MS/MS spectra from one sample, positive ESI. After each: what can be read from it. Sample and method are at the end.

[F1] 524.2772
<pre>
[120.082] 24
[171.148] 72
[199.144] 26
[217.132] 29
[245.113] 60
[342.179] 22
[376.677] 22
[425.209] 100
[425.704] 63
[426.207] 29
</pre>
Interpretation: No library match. No formula scored well. Fragments with one fitting formula: 120.082 C8H10N+. Possible markers: 120.082 (phenylalanine immonium). Retention 3.7 min.

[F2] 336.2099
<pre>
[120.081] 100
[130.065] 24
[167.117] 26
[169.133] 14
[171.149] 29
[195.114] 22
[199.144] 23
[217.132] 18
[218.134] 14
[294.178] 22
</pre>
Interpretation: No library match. Tentative formulas, best first: C18H30N3OS+, score 0.13. Fragments with one fitting formula: 130.065 C9H8N+, 120.081 C8H10N+. Possible markers: 130.065 (indole methylene), 120.081 (phenylalanine immonium). Retention 3.8 min.

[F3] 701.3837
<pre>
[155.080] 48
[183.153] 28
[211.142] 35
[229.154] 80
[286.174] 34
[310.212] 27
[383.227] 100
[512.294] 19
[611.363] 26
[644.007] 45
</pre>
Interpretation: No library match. Tentative formulas, best first: C41H51F2N4O4+, score 0.35; C38H52F3N4O5+, score 0.18. Retention 4.4 min.

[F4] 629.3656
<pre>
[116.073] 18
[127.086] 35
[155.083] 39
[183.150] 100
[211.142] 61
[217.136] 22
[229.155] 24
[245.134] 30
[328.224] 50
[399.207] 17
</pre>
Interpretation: Tentatively CCC(C)C(NC(=O)C1CCCN1C(=O)C(Cc1ccccc1)NC(=O)C1CCCN1C(=O)CN)C(=O)NC(C(=O)O)C(C)C or a related isomer (C32H48N6O7, [M+H]+). Class: Polypeptides. Confidence 0.50. Retention 3.7 min.
Peaks:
399.207 = C21H27N4O4+
328.224 = C16H30N3O4+
229.155 = C11H21N2O3+
183.150 = C10H19N2O+
127.086 = C6H11N2O+
Possible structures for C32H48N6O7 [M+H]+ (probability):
CCC(C)C(NC(=O)C1CCCN1C(=O)C(Cc1ccccc1)NC(=O)C1CCCN1C(=O)CN)C(=O)NC(C(=O)O)C(C)C (0.32)
CC(C)CC(NC(=O)C1CCCN1C(=O)C(Cc1ccccc1)NC(=O)C1CCCN1C(=O)CN)C(=O)NC(C(=O)O)C(C)C (in silico) (0.04)
other (0.64)

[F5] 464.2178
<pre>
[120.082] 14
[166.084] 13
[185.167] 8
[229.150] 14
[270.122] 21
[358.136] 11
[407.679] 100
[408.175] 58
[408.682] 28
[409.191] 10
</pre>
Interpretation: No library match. No formula scored well. Fragments with one fitting formula: 120.082 C8H10N+. Retention 3.9 min.

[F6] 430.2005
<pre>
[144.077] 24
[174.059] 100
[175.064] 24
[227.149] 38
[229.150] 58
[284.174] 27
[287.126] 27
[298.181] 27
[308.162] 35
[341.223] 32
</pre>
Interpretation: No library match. No formula scored well. Retention 3.9 min.

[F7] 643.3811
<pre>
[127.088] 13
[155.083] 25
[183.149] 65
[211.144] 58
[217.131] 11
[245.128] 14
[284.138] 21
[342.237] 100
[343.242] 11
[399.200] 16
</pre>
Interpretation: Tentatively CCC(C)C(NC(=O)C1CCCN1C(=O)C(Cc1ccccc1)NC(=O)C1CCCN1C(=O)CN)C(=O)NC(CC(C)C)C(=O)O or a related isomer (C33H50N6O7, [M+H]+). Class: Polypeptides. Confidence 0.51. Retention 3.9 min.
Peaks:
245.128 = C14H17N2O2+
211.144 = C11H19N2O2+
183.149 = C10H19N2O+
127.088 = C6H11N2O+
Possible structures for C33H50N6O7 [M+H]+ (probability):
CCC(C)C(NC(=O)C(NC(=O)C1CCCN1C(=O)C(Cc1ccccc1)NC(=O)C1CCCN1C(=O)CN)C(C)CC)C(=O)O (0.09)
CCC(C)C(NC(=O)C1CCCN1C(=O)C(Cc1ccccc1)NC(=O)C1CCCN1C(=O)CN)C(=O)NC(CC(C)C)C(=O)O (0.03)
other (0.88)

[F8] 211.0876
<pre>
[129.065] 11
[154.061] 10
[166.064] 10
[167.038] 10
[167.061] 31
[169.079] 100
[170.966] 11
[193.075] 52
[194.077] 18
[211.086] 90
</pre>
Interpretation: The ion is C13H11N2O+. A better scan would help confirm this. Retention 4.6 min.

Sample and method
Organism: Vibrio coralliilyticus
MS platform: maXis
Study design: Oculina patagonica corals and the pathogens Vibrio mediterranei and Vibrio coralliilyticus were studied alone and together, in petri-dish cultures and in coral experiments at 20 and 28 °C. Corals were uninfected, infected, or exposed to vibrios enclosed in dialysis membranes. The aim was to see how Vibrio competition changes coral metabolomes.
Setting: 28 °C
Material: bacterial culture
Treatment: monoculture
Method: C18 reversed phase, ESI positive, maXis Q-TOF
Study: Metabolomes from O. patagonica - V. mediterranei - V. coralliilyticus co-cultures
